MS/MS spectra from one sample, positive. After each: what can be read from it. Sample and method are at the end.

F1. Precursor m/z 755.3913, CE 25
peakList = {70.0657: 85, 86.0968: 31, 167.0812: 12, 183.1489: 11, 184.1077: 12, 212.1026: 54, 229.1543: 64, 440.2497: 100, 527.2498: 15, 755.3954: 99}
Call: C33H55N8O12+; most likely C33H54N8O12 as [M+H]+. No structure assigned.
Peak assignments: 70.0657 = C4H8N+; 86.0968 = C5H12N+; 167.0812 = C8H11N2O2+; 183.1489 = C10H19N2O+; 184.1077 = C8H14N3O2+; 212.1026 = C9H14N3O3+; 229.1543 = C11H21N2O3+; 527.2498 = C26H39O11+; 755.3954 = C33H55N8O12+ (precursor)

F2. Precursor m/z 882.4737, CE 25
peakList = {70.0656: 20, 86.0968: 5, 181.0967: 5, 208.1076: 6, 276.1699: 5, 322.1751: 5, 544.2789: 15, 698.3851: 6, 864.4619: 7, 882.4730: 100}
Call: Fragments with one fitting formula: 86.0968 C5H12N+. Commonly read as 86.0968 (leucine or isoleucine immonium), though other structures fit.

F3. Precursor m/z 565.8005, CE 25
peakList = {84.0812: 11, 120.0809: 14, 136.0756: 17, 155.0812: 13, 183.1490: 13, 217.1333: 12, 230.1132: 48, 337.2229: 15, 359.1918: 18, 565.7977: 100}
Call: Fragments with one fitting formula: 155.0812 C7H11N2O2+, 136.0756 C8H10NO+, 120.0809 C8H10N+, 84.0812 C5H10N+. Commonly read as 136.0756 (tyrosine immonium), 120.0809 (phenylalanine immonium), 84.0812 (lysine or pipecolate immonium), though other structures fit.
